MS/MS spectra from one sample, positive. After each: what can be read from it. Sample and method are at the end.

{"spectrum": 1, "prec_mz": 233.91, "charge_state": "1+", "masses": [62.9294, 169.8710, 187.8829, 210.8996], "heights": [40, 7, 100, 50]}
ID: Reads as inorganic or metal-containing ion. Estimated probability 0.80. Retention time: 6.8 min.

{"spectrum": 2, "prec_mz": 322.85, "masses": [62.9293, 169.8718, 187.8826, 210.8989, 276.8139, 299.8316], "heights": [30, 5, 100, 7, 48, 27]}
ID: Reads as inorganic or metal-containing ion. Estimated probability 0.80. Retention time: 6.9 min.

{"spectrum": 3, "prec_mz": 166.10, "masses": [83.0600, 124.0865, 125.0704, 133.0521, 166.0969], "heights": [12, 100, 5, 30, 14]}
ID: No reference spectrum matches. No confident formula. Retention time: 6.9 min.

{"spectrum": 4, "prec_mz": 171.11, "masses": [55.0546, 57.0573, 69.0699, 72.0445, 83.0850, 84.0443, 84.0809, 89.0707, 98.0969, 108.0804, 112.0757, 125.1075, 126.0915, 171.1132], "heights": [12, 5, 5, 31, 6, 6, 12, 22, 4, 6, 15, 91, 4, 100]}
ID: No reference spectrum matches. No confident formula. Fragments with one fitting formula: 89.0707 C3H9N2O+. Retention time: 6.9 min.

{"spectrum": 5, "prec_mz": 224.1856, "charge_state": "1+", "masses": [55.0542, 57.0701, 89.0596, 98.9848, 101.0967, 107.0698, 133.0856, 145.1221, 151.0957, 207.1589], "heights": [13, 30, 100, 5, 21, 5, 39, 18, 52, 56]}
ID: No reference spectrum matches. No confident formula. Fragments with one fitting formula: 107.0698 C4H11O3+. Retention time: 6.9 min.

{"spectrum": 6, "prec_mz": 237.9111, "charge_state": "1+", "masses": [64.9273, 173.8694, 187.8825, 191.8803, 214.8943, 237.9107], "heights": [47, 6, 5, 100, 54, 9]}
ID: Reads as inorganic or metal-containing ion. Estimated probability 0.80. Retention time: 6.9 min.

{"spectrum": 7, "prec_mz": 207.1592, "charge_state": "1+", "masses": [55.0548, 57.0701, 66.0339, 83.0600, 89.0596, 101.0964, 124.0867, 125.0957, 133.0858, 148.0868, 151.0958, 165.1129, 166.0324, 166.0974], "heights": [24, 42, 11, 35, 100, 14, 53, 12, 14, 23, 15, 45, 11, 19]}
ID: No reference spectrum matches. No confident formula. Fragments with one fitting formula: 148.0868 C8H10N3+, 133.0858 C6H13O3+, 124.0867 C6H10N3+, 101.0964 C6H13O+, 89.0596 C4H9O2+, 83.0600 C4H7N2+, 66.0339 C4H4N+, 57.0701 C4H9+. Possible markers: 89.0596 (polyethylene glycol unit). Retention time: 6.9 min.

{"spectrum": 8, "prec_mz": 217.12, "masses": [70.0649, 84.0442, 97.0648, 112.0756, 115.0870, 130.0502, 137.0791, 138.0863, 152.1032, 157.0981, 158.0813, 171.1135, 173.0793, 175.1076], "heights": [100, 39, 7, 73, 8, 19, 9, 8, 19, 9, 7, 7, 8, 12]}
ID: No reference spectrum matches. No confident formula. Fragments with one fitting formula: 158.0813 C7H12NO3+, 130.0502 C5H8NO3+, 115.0870 C5H11N2O+, 112.0756 C6H10NO+, 97.0648 C6H9O+, 84.0442 C4H6NO+, 70.0649 C4H8N+. Possible markers: 84.0442 (glutamate or glutamine fragment), 70.0649 (proline immonium). Retention time: 7.0 min.

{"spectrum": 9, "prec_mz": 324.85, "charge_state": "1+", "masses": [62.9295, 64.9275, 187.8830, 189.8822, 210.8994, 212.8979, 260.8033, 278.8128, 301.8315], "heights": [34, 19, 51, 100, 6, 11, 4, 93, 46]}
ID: Reads as inorganic or metal-containing ion. Estimated probability 0.80. Retention time: 7.0 min.

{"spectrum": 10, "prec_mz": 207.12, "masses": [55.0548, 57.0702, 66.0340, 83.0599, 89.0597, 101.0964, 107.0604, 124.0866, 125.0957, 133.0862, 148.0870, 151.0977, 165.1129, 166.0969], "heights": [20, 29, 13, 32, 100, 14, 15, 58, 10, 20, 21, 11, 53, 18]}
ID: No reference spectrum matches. No confident formula. Fragments with one fitting formula: 133.0862 C6H13O3+, 124.0866 C6H10N3+, 83.0599 C4H7N2+, 66.0340 C4H4N+, 57.0702 C4H9+, 55.0548 C4H7+. Possible markers: 133.0862 (polyethylene glycol unit). Retention time: 7.0 min.

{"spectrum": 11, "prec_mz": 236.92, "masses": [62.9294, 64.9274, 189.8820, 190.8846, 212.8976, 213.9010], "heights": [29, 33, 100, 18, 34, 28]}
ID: Reads as inorganic or metal-containing ion. Estimated probability 0.80. Retention time: 7.0 min.

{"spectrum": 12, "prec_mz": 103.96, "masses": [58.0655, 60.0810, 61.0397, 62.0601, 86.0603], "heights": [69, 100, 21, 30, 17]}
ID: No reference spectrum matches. No confident formula. Retention time: 7.0 min.

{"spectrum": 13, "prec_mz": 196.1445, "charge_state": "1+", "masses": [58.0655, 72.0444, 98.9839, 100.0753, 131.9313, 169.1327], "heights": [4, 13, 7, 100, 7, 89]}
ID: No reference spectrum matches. No confident formula. Fragments with one fitting formula: 100.0753 C5H10NO+, 72.0444 C3H6NO+. Retention time: 7.0 min.

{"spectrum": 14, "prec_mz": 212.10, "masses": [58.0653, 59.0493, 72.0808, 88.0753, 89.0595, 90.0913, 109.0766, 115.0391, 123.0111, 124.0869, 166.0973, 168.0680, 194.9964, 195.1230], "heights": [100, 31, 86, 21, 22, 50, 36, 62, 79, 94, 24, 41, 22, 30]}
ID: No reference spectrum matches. No confident formula. Fragments with one fitting formula: 115.0391 C5H7O3+, 90.0913 C4H12NO+, 89.0595 C4H9O2+, 88.0753 C4H10NO+, 72.0808 C4H10N+, 59.0493 C3H7O+, 58.0653 C3H8N+. Possible markers: 89.0595 (polyethylene glycol unit). Retention time: 7.0 min.

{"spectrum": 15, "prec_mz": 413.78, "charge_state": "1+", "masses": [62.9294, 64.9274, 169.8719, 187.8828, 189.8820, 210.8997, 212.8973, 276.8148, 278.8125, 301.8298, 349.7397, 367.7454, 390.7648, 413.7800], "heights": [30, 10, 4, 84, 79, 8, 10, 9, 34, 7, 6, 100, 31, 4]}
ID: Reads as inorganic or metal-containing ion. Estimated probability 0.80. Retention time: 7.1 min.

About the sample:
Organism: Homo sapiens
MS platform: Q Exactive
Extract: chloroform/methanol/water (1:3:1)
Method: pHILIC, Q Exactive, positive mode MS/MS
Clinical group: resistant hypertension patients
Smoking: NonSmoker
Material: urine
Study: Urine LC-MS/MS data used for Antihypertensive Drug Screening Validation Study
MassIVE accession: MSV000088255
